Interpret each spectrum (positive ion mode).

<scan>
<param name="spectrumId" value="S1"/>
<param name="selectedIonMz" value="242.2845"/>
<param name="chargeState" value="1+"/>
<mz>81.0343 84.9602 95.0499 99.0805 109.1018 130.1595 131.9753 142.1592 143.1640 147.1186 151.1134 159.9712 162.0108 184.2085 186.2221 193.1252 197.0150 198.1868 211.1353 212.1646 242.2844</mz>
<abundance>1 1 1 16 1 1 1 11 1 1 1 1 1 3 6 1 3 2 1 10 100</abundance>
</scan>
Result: Composition C16H36N+; not identified further. It comes off at 3.9 min.

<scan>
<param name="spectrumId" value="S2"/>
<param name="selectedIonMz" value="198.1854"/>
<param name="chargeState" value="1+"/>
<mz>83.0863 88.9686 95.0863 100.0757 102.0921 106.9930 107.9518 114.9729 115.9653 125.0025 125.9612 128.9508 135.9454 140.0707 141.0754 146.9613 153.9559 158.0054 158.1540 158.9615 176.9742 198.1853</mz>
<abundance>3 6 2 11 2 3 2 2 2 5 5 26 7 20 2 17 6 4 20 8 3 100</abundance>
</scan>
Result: Fragments with one fitting formula: 158.1540 C9H20NO+, 102.0921 C5H12NO+, 100.0757 C5H10NO+, 95.0863 C7H11+. It comes off at 3.9 min.

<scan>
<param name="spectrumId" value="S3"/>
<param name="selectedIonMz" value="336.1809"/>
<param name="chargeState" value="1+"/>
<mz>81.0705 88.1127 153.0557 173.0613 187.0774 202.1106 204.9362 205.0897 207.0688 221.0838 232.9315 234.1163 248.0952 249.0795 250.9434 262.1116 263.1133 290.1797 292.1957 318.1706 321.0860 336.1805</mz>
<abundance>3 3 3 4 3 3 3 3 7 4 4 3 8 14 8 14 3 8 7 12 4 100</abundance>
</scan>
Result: Mass differences fit H2O to 318.1706. Fragments with one fitting formula: 88.1127 C5H14N+, 81.0705 C6H9+. It comes off at 4.0 min.

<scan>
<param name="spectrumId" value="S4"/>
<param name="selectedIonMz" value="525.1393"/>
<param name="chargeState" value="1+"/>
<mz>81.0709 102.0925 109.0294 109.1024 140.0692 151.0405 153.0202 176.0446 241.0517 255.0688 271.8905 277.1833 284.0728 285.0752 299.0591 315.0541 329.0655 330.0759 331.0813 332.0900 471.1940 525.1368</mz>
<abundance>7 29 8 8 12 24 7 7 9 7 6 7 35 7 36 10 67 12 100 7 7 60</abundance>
<label>"" "" "C6H5O2+" "" "" "" "" "" "" "" "" "" "" "" "" "" "C17H13O7+ (loss of C10H12O4)" "" "C17H15O7+ (loss of C10H10O4)" "" "" "C27H25O11+ (precursor)"</label>
</scan>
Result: Ion C27H25O11+, likely [M+H]+ of C27H24O11; structure open. Another ion of the same compound would help confirm this. It comes off at 4.0 min.

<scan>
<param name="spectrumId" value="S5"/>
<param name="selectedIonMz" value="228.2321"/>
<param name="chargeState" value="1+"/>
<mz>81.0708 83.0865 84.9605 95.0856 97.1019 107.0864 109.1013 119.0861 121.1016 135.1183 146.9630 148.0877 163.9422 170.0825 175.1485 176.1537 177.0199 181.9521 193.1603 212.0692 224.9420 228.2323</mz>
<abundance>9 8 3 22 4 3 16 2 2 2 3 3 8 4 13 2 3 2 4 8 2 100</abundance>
<label>"C6H9+ (loss of C8H21NO)" "C6H11+ (loss of C8H19NO)" "" "C7H11+ (loss of C7H19NO)" "C7H13+ (loss of C7H17NO)" "C8H11+ (loss of C6H19NO)" "C8H13+ (loss of C6H17NO)" "" "C9H13+ (loss of C5H17NO)" "" "" "" "" "" "" "" "" "" "" "" "" "C14H30NO+ (precursor)"</label>
</scan>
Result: Best ion formula, uncertain: C14H30NO+. It comes off at 4.0 min.

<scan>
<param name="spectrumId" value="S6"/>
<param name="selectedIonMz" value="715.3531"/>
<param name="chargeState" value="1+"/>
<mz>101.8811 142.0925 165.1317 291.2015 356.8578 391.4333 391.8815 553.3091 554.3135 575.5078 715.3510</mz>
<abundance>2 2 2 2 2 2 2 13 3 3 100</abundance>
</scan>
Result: Composition C33H56NaO15+; not identified further. This scan alone may not settle the call. It comes off at 4.0 min.

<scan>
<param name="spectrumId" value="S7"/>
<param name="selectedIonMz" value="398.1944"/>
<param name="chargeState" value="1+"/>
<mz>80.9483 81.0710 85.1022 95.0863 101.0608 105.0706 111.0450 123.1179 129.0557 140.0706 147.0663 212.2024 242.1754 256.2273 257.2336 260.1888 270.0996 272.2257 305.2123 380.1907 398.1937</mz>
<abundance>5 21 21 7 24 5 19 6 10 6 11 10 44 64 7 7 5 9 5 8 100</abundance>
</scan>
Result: Fragments with one fitting formula: 140.0706 C7H10NO2+, 105.0706 C8H9+. It comes off at 4.0 min.

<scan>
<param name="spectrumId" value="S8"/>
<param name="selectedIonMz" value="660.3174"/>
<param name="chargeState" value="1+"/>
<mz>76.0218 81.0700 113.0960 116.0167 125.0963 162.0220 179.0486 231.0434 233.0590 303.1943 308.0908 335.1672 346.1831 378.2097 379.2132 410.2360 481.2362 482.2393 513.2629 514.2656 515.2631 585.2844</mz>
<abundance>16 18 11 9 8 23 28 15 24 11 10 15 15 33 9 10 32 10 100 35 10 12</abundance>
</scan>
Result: Mass differences fit C2H5NO2 to 585.2844. Fragments with one fitting formula: 125.0963 C8H13O+, 113.0960 C7H13O+, 81.0700 C6H9+. It comes off at 4.0 min.

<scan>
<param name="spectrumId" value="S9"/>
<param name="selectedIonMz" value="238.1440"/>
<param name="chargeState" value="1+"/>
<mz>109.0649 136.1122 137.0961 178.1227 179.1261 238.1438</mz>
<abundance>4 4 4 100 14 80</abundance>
<label>"" "C9H14N+ (loss of C4H6O3)" "" "C11H16NO+ (loss of C2H4O2)" "" "C13H20NO3+ (precursor)"</label>
</scan>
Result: Ion C13H20NO3+, likely [M+H]+ of C13H19NO3; structure open. It comes off at 4.0 min.

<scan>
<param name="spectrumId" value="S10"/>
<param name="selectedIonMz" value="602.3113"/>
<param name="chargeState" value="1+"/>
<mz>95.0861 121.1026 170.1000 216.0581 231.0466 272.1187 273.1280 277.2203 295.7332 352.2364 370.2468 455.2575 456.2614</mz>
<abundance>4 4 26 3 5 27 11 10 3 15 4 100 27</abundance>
<label>"C7H11+" "" "C9H16NS+" "" "" "C18H14N3+" "" "C15H33O2S+" "" "C19H32N2O4+•" "" "C23H39N2O5S+ (loss of C5H9NO4)" ""</label>
</scan>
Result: Best ion formula, uncertain: C28H48N3O9S+. Another ion of the same compound would help confirm this. It comes off at 4.0 min.

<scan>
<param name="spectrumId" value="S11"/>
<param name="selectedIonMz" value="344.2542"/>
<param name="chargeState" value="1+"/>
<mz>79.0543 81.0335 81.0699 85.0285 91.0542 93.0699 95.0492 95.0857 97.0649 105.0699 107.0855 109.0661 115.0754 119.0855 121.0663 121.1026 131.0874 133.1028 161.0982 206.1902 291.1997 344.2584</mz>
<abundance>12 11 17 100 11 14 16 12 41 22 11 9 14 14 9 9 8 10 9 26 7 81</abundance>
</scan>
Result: Fragments with one fitting formula: 119.0855 C9H11+, 115.0754 C6H11O2+, 107.0855 C8H11+, 105.0699 C8H9+, 97.0649 C6H9O+, 95.0857 C7H11+, 95.0492 C6H7O+, 93.0699 C7H9+, 91.0542 C7H7+, 85.0285 C4H5O2+, 81.0699 C6H9+, 81.0335 C5H5O+, 79.0543 C6H7+. Ranked ion formulas (unconfirmed): C17H34N3O4+ (78% of fragment height). It comes off at 4.0 min.

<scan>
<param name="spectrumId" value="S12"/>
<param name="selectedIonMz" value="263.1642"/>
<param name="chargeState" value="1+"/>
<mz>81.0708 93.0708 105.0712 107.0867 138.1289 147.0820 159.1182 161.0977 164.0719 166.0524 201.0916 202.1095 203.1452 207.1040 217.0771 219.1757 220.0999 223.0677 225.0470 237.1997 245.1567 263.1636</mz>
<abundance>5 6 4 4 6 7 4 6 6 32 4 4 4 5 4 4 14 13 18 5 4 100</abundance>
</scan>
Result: Best ion formula, uncertain: C16H23O3+. It comes off at 4.0 min.

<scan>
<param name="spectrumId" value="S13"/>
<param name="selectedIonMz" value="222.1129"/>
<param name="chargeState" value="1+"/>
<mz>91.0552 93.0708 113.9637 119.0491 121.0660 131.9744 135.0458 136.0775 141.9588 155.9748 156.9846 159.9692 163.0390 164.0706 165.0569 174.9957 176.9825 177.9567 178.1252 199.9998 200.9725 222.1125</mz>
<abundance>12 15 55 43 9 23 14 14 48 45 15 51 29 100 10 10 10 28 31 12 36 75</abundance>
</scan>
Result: Best ion formula, uncertain: C12H16NO3+. This scan alone may not settle the call. Some main peaks are unassigned, so the spectrum may be mixed. It comes off at 4.1 min.

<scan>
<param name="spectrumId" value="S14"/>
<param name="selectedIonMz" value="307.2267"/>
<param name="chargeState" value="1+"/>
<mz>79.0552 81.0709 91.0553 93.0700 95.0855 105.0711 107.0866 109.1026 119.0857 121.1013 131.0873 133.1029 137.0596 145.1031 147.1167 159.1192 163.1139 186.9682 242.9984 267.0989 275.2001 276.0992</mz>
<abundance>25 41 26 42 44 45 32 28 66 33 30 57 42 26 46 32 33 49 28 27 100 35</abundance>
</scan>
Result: Mass differences fit CH4O to 275.2001. Fragments with one fitting formula: 147.1167 C11H15+, 121.1013 C9H13+, 119.0857 C9H11+, 95.0855 C7H11+, 93.0700 C7H9+. It comes off at 4.1 min.

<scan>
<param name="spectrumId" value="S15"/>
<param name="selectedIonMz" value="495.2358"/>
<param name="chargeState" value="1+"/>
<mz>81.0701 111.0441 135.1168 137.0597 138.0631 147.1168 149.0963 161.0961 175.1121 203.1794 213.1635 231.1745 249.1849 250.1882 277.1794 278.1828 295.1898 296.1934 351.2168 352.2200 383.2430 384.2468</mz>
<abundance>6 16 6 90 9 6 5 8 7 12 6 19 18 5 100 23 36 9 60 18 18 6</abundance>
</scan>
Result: Fragments with one fitting formula: 149.0963 C10H13O+, 147.1168 C11H15+, 135.1168 C10H15+, 111.0441 C6H7O2+, 81.0701 C6H9+. It comes off at 4.1 min.

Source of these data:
Organism: Zea mays with Bacillus subtilis
Acquired on: Q-Exactive
Preparation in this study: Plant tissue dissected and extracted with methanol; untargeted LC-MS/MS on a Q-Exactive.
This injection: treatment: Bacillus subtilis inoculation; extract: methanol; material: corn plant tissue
Data set: Corn-Bacillus Interaction V
Keywords: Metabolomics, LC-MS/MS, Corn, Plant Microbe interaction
